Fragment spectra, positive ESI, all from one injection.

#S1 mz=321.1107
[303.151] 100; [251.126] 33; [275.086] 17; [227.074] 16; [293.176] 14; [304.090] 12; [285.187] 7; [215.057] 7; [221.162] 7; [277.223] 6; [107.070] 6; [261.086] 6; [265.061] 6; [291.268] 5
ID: Ion formula C20H17O4+; adduct and structure open. This scan alone may not settle the call. Some main peaks are unassigned, so the spectrum may be mixed. tR 9.4 min.

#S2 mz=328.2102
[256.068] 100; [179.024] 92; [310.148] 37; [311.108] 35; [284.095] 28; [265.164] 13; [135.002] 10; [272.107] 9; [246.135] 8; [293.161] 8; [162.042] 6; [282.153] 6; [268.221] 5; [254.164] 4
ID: Ion formula probably C17H30NO5+. This scan alone may not settle the call. Some main peaks are unassigned, so the spectrum may be mixed. tR 9.4 min.

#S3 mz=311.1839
[237.111] 100 [C13H17O4+]; [209.116] 49 [C12H17O3+]; [255.121] 16 [C13H19O5+]; [293.173] 6 [C17H25O4+]; [311.183] 3 [C17H27O5+ precursor]; [181.049] 2; [265.178] 1
ID: Ion C17H27O5+, likely [M+H]+ of C17H26O5; structure open. tR 9.5 min.

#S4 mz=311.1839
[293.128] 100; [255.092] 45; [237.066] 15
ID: Ion formula probably C17H27O5+. This scan alone may not settle the call. Some main peaks are unassigned, so the spectrum may be mixed. tR 9.5 min.

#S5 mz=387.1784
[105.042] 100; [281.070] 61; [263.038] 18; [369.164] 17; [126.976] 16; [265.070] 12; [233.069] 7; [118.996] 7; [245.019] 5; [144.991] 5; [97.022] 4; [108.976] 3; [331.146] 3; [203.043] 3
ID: Ion formula probably C22H27O6+. This scan alone may not settle the call. Some main peaks are unassigned, so the spectrum may be mixed. tR 9.5 min.

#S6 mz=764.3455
[113.059] 100 [C6H9O2+]; [173.095] 50 [C12H13O+]; [101.023] 18 [C4H5O3+]; [135.080] 14 [C9H11O+]; [159.065] 12 [C7H11O4+]; [191.106] 11 [C12H15O2+]; [305.151] 9; [175.059] 9 [C7H11O5+]; [209.117] 8 [C12H17O3+]; [133.064] 6 [C9H9O+]; [233.101] 4 [C10H17O6+]; [184.073] 3; [598.833] 2; [489.667] 2
ID: Ion C38H54NO15+, likely [M+NH4]+ of C38H50O15; structure open. tR 9.5 min.

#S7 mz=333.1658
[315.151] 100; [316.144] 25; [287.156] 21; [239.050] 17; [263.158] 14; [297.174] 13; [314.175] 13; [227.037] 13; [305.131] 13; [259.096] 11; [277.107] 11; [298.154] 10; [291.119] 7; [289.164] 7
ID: Ion formula probably C17H26NaO5+. This scan alone may not settle the call. tR 9.5 min.

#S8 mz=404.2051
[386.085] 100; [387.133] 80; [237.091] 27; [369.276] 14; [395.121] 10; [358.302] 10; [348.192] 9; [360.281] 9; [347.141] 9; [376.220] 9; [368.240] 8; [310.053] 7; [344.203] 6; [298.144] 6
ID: Ion formula probably C22H30NO6+. This scan alone may not settle the call. Some main peaks are unassigned, so the spectrum may be mixed. tR 9.5 min.

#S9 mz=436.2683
[209.116] 100 [C12H17O3+]; [135.080] 12 [C9H11O+]; [108.044] 4; [269.128] 3; [251.163] 3; [98.984] 2; [107.048] 1
ID: [M+NH4]+ of C24H34O6, probably CC(C)OCC(O)COc1ccc(C(C)(C)c2ccc(OCC(O)CO)cc2)cc1. Class: Benzene and substituted derivatives. tR 9.6 min.
Possible structures for C24H34O6 [M+NH4]+ (probability): CC(C)OCC(O)COc1ccc(C(C)(C)c2ccc(OCC(O)CO)cc2)cc1: 78%; none of these: 22%

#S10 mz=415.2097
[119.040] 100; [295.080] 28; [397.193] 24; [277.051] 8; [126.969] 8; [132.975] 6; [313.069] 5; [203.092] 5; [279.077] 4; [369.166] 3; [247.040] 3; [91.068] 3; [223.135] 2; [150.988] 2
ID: Ion formula probably C24H31O6+. This scan alone may not settle the call. Some main peaks are unassigned, so the spectrum may be mixed. tR 9.7 min.

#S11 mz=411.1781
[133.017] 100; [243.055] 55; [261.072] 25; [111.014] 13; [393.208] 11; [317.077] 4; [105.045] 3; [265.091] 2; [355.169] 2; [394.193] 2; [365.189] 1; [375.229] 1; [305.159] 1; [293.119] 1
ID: Ion formula probably C24H27O6+. This scan alone may not settle the call. Some main peaks are unassigned, so the spectrum may be mixed. tR 9.7 min.

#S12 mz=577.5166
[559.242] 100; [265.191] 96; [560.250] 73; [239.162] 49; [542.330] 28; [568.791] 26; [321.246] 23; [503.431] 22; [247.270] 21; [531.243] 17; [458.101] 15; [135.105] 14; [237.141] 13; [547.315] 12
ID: Ion formula C37H69O4+; adduct and structure open. This scan alone may not settle the call. tR 9.8 min.

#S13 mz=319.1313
[225.090] 100 [C15H13O2+]; [197.095] 47 [C14H13O+]; [319.129] 33 [C21H19O3+ precursor]; [234.085] 33; [135.080] 27 [C9H11O+]; [221.150] 21; [169.100] 19 [C13H13+]; [249.145] 16; [225.054] 16 [C14H9O3+]; [107.049] 9 [C7H7O+]; [133.028] 8 [C8H5O2+]; [213.090] 7 [C14H13O2+]; [179.085] 6 [C14H11+]; [121.028] 5 [C7H5O2+]
ID: Ion C21H19O3+, likely [M+H]+ of C21H18O3; structure open. tR 9.8 min.

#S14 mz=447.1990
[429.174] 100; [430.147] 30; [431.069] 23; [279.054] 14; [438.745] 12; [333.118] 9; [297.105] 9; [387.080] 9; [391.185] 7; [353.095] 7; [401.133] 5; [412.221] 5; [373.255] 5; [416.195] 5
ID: Ion formula C24H31O8+; adduct and structure open. This scan alone may not settle the call. Some main peaks are unassigned, so the spectrum may be mixed. tR 9.9 min.

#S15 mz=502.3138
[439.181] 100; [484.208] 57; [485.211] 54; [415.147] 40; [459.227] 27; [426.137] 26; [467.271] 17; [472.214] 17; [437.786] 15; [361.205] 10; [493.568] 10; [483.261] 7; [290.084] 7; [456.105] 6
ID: Ion formula C29H44NO6+; adduct and structure open. This scan alone may not settle the call. Some main peaks are unassigned, so the spectrum may be mixed. tR 9.9 min.

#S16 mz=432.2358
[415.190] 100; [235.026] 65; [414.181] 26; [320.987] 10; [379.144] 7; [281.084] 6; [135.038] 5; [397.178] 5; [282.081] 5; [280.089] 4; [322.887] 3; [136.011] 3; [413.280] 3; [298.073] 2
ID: Ion formula probably C24H34NO6+. This scan alone may not settle the call. Some main peaks are unassigned, so the spectrum may be mixed. tR 9.9 min.

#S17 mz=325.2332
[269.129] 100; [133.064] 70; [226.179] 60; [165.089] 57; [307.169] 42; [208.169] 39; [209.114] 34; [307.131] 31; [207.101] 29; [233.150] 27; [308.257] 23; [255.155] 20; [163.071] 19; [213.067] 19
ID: No annotation. tR 9.9 min.

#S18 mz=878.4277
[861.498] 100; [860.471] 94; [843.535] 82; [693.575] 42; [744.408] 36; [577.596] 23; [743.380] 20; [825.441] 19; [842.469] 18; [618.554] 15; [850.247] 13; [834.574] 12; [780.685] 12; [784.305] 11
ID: Ion formula probably C48H64NO14+. This ion alone may not settle the call. Some main peaks are unassigned, so the spectrum may be mixed. tR 10.0 min.

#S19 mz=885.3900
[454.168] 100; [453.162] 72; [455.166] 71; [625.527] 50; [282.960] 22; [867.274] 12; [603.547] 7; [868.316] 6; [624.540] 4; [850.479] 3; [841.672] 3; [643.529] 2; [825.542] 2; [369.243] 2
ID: Ion formula probably C48H60NaO14+. The selected precursor is its M+2 isotope peak. tR 10.1 min.

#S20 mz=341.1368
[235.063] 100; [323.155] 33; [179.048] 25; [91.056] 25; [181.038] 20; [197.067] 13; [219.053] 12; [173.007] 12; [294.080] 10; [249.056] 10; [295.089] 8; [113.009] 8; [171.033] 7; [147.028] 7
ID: Ion formula C20H21O5+; adduct and structure open. This scan alone may not settle the call. Some main peaks are unassigned, so the spectrum may be mixed. tR 10.3 min.

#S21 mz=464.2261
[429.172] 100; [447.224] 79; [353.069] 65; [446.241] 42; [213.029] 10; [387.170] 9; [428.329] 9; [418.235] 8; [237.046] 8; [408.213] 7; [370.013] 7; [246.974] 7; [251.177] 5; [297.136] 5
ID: Ion formula probably C24H34NO8+. This ion alone may not settle the call. Some main peaks are unassigned, so the spectrum may be mixed. tR 10.3 min.

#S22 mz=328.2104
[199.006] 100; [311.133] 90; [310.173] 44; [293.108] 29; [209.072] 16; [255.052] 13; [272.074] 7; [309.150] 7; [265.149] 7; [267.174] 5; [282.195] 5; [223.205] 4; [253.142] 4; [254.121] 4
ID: Ion formula probably C17H30NO5+. This scan alone may not settle the call. Some main peaks are unassigned, so the spectrum may be mixed. tR 10.4 min.

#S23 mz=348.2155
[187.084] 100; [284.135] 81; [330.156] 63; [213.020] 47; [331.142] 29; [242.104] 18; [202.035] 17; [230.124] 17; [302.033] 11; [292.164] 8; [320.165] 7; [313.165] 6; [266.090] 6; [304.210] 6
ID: Ion formula probably C20H30NO4+. Some main peaks are unassigned, so the spectrum may be mixed. tR 10.4 min.

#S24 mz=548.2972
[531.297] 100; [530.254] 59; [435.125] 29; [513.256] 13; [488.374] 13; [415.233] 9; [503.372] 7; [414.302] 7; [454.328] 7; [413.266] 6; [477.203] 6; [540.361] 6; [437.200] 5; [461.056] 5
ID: Ion formula probably C33H42NO6+. This scan alone may not settle the call. tR 10.6 min.

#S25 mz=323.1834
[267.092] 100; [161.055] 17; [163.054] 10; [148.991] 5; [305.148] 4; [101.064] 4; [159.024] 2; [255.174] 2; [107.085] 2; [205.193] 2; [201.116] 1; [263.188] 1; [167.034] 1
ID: Ion formula probably C18H27O5+. This scan alone may not settle the call. Some main peaks are unassigned, so the spectrum may be mixed. tR 10.7 min.

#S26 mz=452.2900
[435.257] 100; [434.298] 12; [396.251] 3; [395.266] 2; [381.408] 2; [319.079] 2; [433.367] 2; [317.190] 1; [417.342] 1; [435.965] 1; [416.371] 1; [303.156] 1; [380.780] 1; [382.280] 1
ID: Ion formula probably C27H38N3O3+. This scan alone may not settle the call. tR 10.8 min.

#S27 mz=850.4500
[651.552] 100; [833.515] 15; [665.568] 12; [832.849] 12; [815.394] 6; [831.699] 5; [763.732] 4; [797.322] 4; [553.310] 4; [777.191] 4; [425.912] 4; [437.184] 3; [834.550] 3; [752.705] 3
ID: Ion formula probably C42H69NNaO15+. This scan alone may not settle the call. Some main peaks are unassigned, so the spectrum may be mixed. tR 10.8 min.

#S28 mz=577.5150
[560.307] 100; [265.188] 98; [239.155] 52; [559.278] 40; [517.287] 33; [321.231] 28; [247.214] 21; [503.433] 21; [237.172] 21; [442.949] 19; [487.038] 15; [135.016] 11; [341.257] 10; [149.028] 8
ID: Ion formula C37H69O4+; adduct and structure open. This scan alone may not settle the call. Some main peaks are unassigned, so the spectrum may be mixed. tR 10.8 min.

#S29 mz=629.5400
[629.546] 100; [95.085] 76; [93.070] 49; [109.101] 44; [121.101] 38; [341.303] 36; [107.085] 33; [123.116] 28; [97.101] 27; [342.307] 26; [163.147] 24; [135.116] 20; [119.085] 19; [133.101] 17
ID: Fragments with one fitting formula: 163.147 C12H19+, 135.116 C10H15+, 133.101 C10H13+, 123.116 C9H15+, 121.101 C9H13+, 119.085 C9H11+, 109.101 C8H13+, 107.085 C8H11+, 97.101 C7H13+, 95.085 C7H11+, 93.070 C7H9+. tR 10.9 min.

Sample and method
Species: Homo sapiens
Instrument: LTQ Orbitrap Velos
Study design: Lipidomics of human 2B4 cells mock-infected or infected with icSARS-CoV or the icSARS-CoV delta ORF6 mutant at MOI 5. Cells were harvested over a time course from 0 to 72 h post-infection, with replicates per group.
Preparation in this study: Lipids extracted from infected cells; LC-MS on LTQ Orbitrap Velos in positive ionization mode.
Dose: MOI 5
Time: 72 h post-infection
Method: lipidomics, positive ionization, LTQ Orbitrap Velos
Strain: 2B4
Treatment: icSARS-CoV delta ORF6 mutant infection
Material: cells
Dataset: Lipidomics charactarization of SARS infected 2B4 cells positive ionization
